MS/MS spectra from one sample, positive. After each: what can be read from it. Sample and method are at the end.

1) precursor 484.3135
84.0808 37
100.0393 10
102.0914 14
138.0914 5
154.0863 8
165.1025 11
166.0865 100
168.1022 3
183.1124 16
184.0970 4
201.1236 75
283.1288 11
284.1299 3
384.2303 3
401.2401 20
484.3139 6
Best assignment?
Ion C23H42N5O6+, likely [M+H]+ of C23H41N5O6; structure open. Retention 3.5 min.
Peaks: m/z 84.0808 C5H10N+; m/z 100.0393 C4H6NO2+; m/z 102.0914 C5H12NO+; m/z 138.0914 C8H12NO+; m/z 154.0863 C8H12NO2+; m/z 165.1025 C9H13N2O+; m/z 166.0865 C9H12NO2+; m/z 183.1124 C9H15N2O2+; m/z 201.1236 C9H17N2O3+; m/z 283.1288 C13H19N2O5+; m/z 401.2401 C18H33N4O6+ loss of C5H9N; m/z 484.3139 C23H42N5O6+ precursor

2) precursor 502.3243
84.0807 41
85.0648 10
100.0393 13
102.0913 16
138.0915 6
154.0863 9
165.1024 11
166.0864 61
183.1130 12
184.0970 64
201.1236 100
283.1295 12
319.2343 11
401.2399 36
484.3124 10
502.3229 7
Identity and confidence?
[M+H]+ of C23H43N5O7; best candidate, uncertain: NCCCCCN(O)C(=O)CCC(=O)NCCCCCN(O)C(=O)CCC(=O)NCCCCC=O. Class: Fatty Acyls. Retention 3.5 min.
Structure candidates for C23H43N5O7 [M+H]+, most likely first: NCCCCCN(O)C(=O)CCC(=O)NCCCCCN(O)C(=O)CCC(=O)NCCCCC=O (69%); something else (31%)
Peaks: m/z 84.0807 C5H10N+; m/z 85.0648 C5H9O+; m/z 100.0393 C4H6NO2+; m/z 102.0913 C5H12NO+; m/z 138.0915 C8H12NO+; m/z 154.0863 C8H12NO2+; m/z 165.1024 C9H13N2O+; m/z 166.0864 C9H12NO2+; m/z 183.1130 C9H15N2O2+; m/z 184.0970 C9H14NO3+; m/z 201.1236 C9H17N2O3+; m/z 283.1295 C13H19N2O5+; m/z 319.2343 C14H31N4O4+; m/z 401.2399 C18H33N4O6+; m/z 484.3124 C23H42N5O6+ loss of H2O; m/z 502.3229 C23H44N5O7+ precursor

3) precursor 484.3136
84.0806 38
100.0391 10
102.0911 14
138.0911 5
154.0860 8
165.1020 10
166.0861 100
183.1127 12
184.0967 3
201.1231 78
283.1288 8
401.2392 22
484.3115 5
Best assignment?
Ion C23H42N5O6+, likely [M+H]+ of C23H41N5O6; structure open. Retention 3.6 min.
Peaks: m/z 84.0806 C5H10N+; m/z 100.0391 C4H6NO2+; m/z 102.0911 C5H12NO+; m/z 138.0911 C8H12NO+; m/z 154.0860 C8H12NO2+; m/z 165.1020 C9H13N2O+; m/z 166.0861 C9H12NO2+; m/z 183.1127 C9H15N2O2+; m/z 201.1231 C9H17N2O3+; m/z 283.1288 C13H19N2O5+; m/z 401.2392 C18H33N4O6+ loss of C5H9N; m/z 484.3115 C23H42N5O6+ precursor

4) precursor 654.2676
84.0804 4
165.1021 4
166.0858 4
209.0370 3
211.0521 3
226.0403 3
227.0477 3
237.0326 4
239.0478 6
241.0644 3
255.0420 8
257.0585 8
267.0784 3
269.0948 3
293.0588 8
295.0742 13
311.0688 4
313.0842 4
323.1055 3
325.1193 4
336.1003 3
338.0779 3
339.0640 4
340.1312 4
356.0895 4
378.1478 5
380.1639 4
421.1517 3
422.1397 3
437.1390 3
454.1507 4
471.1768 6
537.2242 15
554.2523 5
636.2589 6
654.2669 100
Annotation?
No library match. Candidate ion formulas, none certain: C33H40N3O11+ 0.10; C34H36N7O7+ 0.08. Fragments with one fitting formula: 165.1021 C9H13N2O+, 84.0804 C5H10N+. Retention 3.6 min.

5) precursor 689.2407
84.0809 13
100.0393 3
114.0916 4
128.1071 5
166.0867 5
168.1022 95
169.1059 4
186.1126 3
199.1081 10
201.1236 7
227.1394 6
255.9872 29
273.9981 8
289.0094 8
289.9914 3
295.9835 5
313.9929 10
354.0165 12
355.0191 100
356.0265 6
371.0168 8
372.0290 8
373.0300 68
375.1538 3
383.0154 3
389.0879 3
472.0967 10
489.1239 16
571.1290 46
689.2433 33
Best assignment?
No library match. Candidate ion formulas, none certain: C29H41N2O17+ 0.39. Fragments with one fitting formula: 168.1022 C9H14NO2+, 128.1071 C7H14NO+, 84.0809 C5H10N+. Retention 3.6 min.

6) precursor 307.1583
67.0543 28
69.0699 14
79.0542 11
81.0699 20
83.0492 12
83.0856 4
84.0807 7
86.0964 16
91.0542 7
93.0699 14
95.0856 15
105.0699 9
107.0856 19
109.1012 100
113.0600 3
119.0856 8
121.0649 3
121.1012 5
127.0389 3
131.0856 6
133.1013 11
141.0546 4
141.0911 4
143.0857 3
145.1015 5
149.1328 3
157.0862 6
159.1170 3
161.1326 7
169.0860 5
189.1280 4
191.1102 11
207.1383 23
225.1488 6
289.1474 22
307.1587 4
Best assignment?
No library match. Formula: undetermined. Losses from the precursor: H2O to 289.1474. Fragments with one fitting formula: 161.1326 C12H17+, 157.0862 C8H13O3+, 145.1015 C11H13+, 133.1013 C10H13+, 131.0856 C10H11+, 121.1012 C9H13+, 119.0856 C9H11+, 109.1012 C8H13+, 107.0856 C8H11+, 105.0699 C8H9+, 95.0856 C7H11+, 93.0699 C7H9+, 91.0542 C7H7+, 86.0964 C5H12N+, 84.0807 C5H10N+, 83.0492 C5H7O+, 81.0699 C6H9+, 79.0542 C6H7+, 69.0699 C5H9+, 67.0543 C5H7+. Retention 3.6 min.

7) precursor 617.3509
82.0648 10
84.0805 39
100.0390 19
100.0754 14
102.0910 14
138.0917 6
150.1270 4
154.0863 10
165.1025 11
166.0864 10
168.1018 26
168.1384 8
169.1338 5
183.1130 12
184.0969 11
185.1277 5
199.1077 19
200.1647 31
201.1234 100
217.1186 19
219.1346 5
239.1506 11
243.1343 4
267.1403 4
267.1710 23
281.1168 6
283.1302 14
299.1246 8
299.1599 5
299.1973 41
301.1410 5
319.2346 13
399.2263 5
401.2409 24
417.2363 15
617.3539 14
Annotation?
[M+H]+ of C27H48N6O10; a weak lead is O=C1CCC(=O)N(O)CCCCCNC(=O)CCC(=O)N(O)CCCCCN(O)C(=O)CCC(=O)N(O)CCCCCN1 or something close to it. Class: Macrolactams. Retention 3.6 min.
Peaks: m/z 82.0648 C5H8N+; m/z 84.0805 C5H10N+; m/z 100.0390 C4H6NO2+; m/z 100.0754 C5H10NO+; m/z 102.0910 C5H12NO+; m/z 138.0917 C8H12NO+; m/z 154.0863 C8H12NO2+; m/z 165.1025 C9H13N2O+; m/z 166.0864 C9H12NO2+; m/z 168.1018 C9H14NO2+; m/z 168.1384 C10H18NO+; m/z 169.1338 C9H17N2O+; m/z 183.1130 C9H15N2O2+; m/z 184.0969 C9H14NO3+; m/z 185.1277 C9H17N2O2+; m/z 199.1077 C9H15N2O3+; m/z 200.1647 C11H22NO2+; m/z 201.1234 C9H17N2O3+; m/z 217.1186 C9H17N2O4+; m/z 239.1506 C11H19N4O2+; m/z 267.1403 C7H19N6O5+; m/z 267.1710 C14H23N2O3+; m/z 281.1168 C18H17O3+; m/z 299.1599 C14H23N2O5+; m/z 301.1410 C14H17N6O2+; m/z 319.2346 C14H31N4O4+; m/z 617.3539 C27H49N6O10+ precursor

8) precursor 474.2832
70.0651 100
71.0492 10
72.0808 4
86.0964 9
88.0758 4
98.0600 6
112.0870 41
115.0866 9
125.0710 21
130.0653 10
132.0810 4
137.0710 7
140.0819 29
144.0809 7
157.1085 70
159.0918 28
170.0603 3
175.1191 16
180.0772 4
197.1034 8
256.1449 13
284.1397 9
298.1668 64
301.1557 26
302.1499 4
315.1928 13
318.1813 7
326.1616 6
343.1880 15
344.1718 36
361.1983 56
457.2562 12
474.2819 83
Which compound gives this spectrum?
[M+H]+ of C23H35N7O4; a weak lead is CCC(C)C(NC(=O)C(Cc1c[nH]c2ccccc12)NC(=O)C(N)CCCN=C(N)N)C(=O)O or something close to it. Class: Polypeptides. Retention 3.7 min.
Peaks: m/z 70.0651 C4H8N+; m/z 71.0492 C4H7O+; m/z 72.0808 C4H10N+; m/z 86.0964 C5H12N+; m/z 88.0758 C4H10NO+; m/z 98.0600 C5H8NO+; m/z 112.0870 C5H10N3+; m/z 115.0866 C5H11N2O+; m/z 125.0710 C6H9N2O+; m/z 130.0653 C9H8N+; m/z 132.0810 C9H10N+; m/z 137.0710 C7H9N2O+; m/z 140.0819 C6H10N3O+; m/z 144.0809 C10H10N+; m/z 157.1085 C6H13N4O+; m/z 159.0918 C10H11N2+; m/z 175.1191 C6H15N4O2+; m/z 197.1034 C8H13N4O2+; m/z 256.1449 C15H18N3O+; m/z 284.1397 C16H18N3O2+; m/z 298.1668 C16H20N5O+; m/z 301.1557 C17H21N2O3+; m/z 315.1928 C16H23N6O+; m/z 318.1813 C17H24N3O3+; m/z 326.1616 C17H20N5O2+; m/z 343.1880 C17H23N6O2+; m/z 344.1718 C17H22N5O3+; m/z 361.1983 C17H25N6O3+; m/z 457.2562 C23H33N6O4+ loss of NH3; m/z 474.2819 C23H36N7O4+ precursor

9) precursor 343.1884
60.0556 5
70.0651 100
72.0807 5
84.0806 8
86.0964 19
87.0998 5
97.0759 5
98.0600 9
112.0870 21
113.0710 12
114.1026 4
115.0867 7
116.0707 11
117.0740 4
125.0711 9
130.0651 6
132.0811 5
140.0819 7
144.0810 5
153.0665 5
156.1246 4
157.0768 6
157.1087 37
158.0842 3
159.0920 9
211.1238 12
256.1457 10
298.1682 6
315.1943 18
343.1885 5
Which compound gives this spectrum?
Tentative composition C17H23N6O2+. Retention 3.7 min.
Peaks: m/z 70.0651 C4H8N+; m/z 72.0807 C4H10N+; m/z 84.0806 C5H10N+; m/z 86.0964 C5H12N+; m/z 97.0759 C5H9N2+; m/z 98.0600 C5H8NO+; m/z 112.0870 C5H10N3+; m/z 113.0710 C5H9N2O+; m/z 115.0867 C5H11N2O+; m/z 116.0707 C5H10NO2+; m/z 125.0711 C6H9N2O+; m/z 130.0651 C9H8N+; m/z 132.0811 C9H10N+; m/z 140.0819 C6H10N3O+; m/z 144.0810 C10H10N+; m/z 153.0665 C7H9N2O2+; m/z 157.0768 C10H9N2+; m/z 157.1087 C6H13N4O+; m/z 159.0920 C10H11N2+; m/z 211.1238 C14H15N2+; m/z 315.1943 C16H23N6O+ loss of CO; m/z 343.1885 C17H23N6O2+ precursor

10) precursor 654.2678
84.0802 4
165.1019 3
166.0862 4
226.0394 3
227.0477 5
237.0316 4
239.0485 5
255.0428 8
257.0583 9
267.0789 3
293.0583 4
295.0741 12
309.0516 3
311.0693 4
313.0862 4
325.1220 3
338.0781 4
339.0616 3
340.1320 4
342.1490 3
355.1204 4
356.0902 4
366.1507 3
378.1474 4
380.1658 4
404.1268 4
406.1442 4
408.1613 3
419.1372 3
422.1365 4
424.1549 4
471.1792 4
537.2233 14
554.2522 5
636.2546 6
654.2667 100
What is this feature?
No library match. Candidate ion formulas, none certain: C36H41NNaO9+ 0.43. Losses from the precursor: H2O to 636.2546. Fragments with one fitting formula: 84.0802 C5H10N+. Retention 3.7 min.

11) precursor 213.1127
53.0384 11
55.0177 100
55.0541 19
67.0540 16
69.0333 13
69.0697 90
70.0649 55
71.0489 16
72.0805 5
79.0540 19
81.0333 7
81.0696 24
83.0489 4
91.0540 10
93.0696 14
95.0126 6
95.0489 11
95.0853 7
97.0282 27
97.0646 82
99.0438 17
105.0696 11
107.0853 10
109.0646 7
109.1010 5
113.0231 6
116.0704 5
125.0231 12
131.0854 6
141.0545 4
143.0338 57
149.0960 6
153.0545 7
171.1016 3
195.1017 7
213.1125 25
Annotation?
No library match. Formula: undetermined. Losses from the precursor: C5H8O4 to 81.0696, C6H10O4 to 67.0540. Fragments with one fitting formula: 153.0545 C8H9O3+, 149.0960 C10H13O+, 125.0231 C6H5O3+, 113.0231 C5H5O3+, 109.0646 C7H9O+, 107.0853 C8H11+, 105.0696 C8H9+, 99.0438 C5H7O2+, 97.0646 C6H9O+, 97.0282 C5H5O2+, 95.0853 C7H11+, 95.0126 C5H3O2+, 93.0696 C7H9+, 91.0540 C7H7+, 81.0696 C6H9+, 81.0333 C5H5O+, 79.0540 C6H7+, 71.0489 C4H7O+, 70.0649 C4H8N+, 69.0697 C5H9+, 69.0333 C4H5O+, 67.0540 C5H7+, 55.0541 C4H7+, 55.0177 C3H3O+, 53.0384 C4H5+. Retention 3.7 min.

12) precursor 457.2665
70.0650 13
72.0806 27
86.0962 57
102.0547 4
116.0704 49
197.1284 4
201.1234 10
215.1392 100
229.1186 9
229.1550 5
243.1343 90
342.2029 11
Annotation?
Ion C21H37N4O7+, likely [M+H]+ of C21H36N4O7; structure open. Class: Carboxylic acids and derivatives. Retention 3.7 min.
Structure candidates for C21H36N4O7 [M+H]+, most likely first: CCC(C)C(NC(=O)C(N)CCC(=O)O)C(=O)NC(C(=O)N1CCCC1C(=O)O)C(C)C (in silico) (8%); CC(C)CC(NC(=O)C(N)CCC(=O)O)C(=O)NC(C(=O)N1CCCC1C(=O)O)C(C)C (in silico) (6%); something else (86%)
Peaks: m/z 70.0650 C4H8N+; m/z 72.0806 C4H10N+; m/z 86.0962 C5H12N+; m/z 102.0547 C4H8NO2+; m/z 116.0704 C5H10NO2+; m/z 201.1234 C9H17N2O3+; m/z 215.1392 C10H19N2O3+; m/z 229.1186 C10H17N2O4+; m/z 229.1550 C11H21N2O3+; m/z 243.1343 C11H19N2O4+; m/z 342.2029 C16H28N3O5+

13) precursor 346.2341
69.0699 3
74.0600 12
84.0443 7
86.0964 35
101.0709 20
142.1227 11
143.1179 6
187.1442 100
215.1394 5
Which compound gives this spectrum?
[M+H]+ of C16H31N3O5; a weak lead is Thr-Ile-Leu, CCC(C)C(NC(=O)C(N)C(C)O)C(=O)NC(CC(C)C)C(=O)O or something close to it. Class: Polypeptides. Retention 3.7 min.
Structure candidates for C16H31N3O5 [M+H]+, most likely first: Thr-Ile-Leu, CCC(C)C(NC(=O)C(N)C(C)O)C(=O)NC(CC(C)C)C(=O)O (9%); Thr-Ile-Ile, CCC(C)C(NC(=O)C(NC(=O)C(N)C(C)O)C(C)CC)C(=O)O (5%); Thr-Leu-Leu, CC(C)CC(NC(=O)C(CC(C)C)NC(=O)C(N)C(C)O)C(=O)O (5%); Thr-Leu-Ile, CCC(C)C(NC(=O)C(CC(C)C)NC(=O)C(N)C(C)O)C(=O)O (4%); something else (77%)
Peaks: m/z 74.0600 C3H8NO+; m/z 84.0443 C4H6NO+; m/z 86.0964 C5H12N+; m/z 101.0709 C4H9N2O+; m/z 142.1227 C8H16NO+; m/z 143.1179 C7H15N2O+; m/z 187.1442 C9H19N2O2+; m/z 215.1394 C10H19N2O3+

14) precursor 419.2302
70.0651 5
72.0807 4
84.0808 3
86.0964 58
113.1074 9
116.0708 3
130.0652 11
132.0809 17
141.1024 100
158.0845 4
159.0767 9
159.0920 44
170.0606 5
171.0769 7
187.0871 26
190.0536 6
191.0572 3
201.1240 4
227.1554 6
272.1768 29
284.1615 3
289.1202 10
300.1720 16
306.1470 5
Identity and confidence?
[M+H]+ of C21H30N4O5; a weak lead is CC(C)CC(N)C(=O)NC(Cc1c[nH]c2ccccc12)C(=O)NC(C(=O)O)C(C)O or something close to it. Class: Polypeptides. Retention 3.7 min.
Structure candidates for C21H30N4O5 [M+H]+, most likely first: CCC(C)C(N)C(=O)NC(Cc1c[nH]c2ccccc12)C(=O)NC(C(=O)O)C(C)O (6%); CC(C)CC(N)C(=O)NC(Cc1c[nH]c2ccccc12)C(=O)NC(C(=O)O)C(C)O (5%); something else (89%)
Peaks: m/z 70.0651 C4H8N+; m/z 72.0807 C4H10N+; m/z 86.0964 C5H12N+; m/z 113.1074 C6H13N2+; m/z 130.0652 C9H8N+; m/z 132.0809 C9H10N+; m/z 141.1024 C7H13N2O+; m/z 159.0767 C6H11N2O3+; m/z 159.0920 C10H11N2+; m/z 170.0606 C11H8NO+; m/z 171.0769 C7H11N2O3+; m/z 187.0871 C11H11N2O+; m/z 272.1768 C16H22N3O+; m/z 289.1202 C18H15N3O+•

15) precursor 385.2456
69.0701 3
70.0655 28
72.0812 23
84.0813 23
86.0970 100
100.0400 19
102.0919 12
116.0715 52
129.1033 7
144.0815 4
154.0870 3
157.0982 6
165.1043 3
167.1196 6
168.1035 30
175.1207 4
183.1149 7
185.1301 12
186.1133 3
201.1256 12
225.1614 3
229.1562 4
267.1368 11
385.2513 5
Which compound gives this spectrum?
Ion C18H33N4O5+, likely [M+H]+ of C18H32N4O5; structure open. A better scan would help confirm this. Retention 3.7 min.
Peaks: m/z 70.0655 C4H8N+; m/z 72.0812 C4H10N+; m/z 84.0813 C5H10N+; m/z 86.0970 C5H12N+; m/z 100.0400 C4H6NO2+; m/z 102.0919 C5H12NO+; m/z 116.0715 C5H10NO2+; m/z 157.0982 C7H13N2O2+; m/z 201.1256 C12H15N3+•; m/z 267.1368 C16H17N3O+•

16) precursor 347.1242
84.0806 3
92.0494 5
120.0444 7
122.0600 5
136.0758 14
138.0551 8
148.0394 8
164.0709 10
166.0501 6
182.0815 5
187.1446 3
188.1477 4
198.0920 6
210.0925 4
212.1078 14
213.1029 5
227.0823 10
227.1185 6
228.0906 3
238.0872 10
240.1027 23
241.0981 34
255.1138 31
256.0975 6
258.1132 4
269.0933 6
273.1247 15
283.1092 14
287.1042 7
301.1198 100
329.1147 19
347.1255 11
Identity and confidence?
Ion formula C17H19N2O6+; adduct and structure open. Retention 3.7 min.
Peaks: m/z 92.0494 C6H6N+; m/z 120.0444 C7H6NO+; m/z 122.0600 C7H8NO+; m/z 136.0758 C8H10NO+; m/z 138.0551 C7H8NO2+; m/z 148.0394 C8H6NO2+; m/z 164.0709 C9H10NO2+; m/z 166.0501 C8H8NO3+; m/z 182.0815 C9H12NO3+; m/z 198.0920 C13H12NO+; m/z 212.1078 C14H14NO+; m/z 213.1029 C13H13N2O+; m/z 227.0823 C13H11N2O2+; m/z 227.1185 C14H15N2O+; m/z 238.0872 C15H12NO2+; m/z 240.1027 C15H14NO2+; m/z 241.0981 C14H13N2O2+; m/z 255.1138 C15H15N2O2+ loss of C2H4O4; m/z 256.0975 C15H14NO3+ loss of C2H5NO3; m/z 258.1132 C15H16NO3+ loss of C2H3NO3; m/z 269.0933 C15H13N2O3+ loss of C2H6O3; m/z 329.1147 C17H17N2O5+ loss of H2O; m/z 347.1255 C17H19N2O6+ precursor

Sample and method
Organism or sample type: Streptomyces coelicolor
Mass spectrometer: Orbitrap ID-X
Preparation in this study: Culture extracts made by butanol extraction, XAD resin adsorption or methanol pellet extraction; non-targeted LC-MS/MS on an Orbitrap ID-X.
Method: Orbitrap ID-X LC-MS/MS
Extract: butanol
Title: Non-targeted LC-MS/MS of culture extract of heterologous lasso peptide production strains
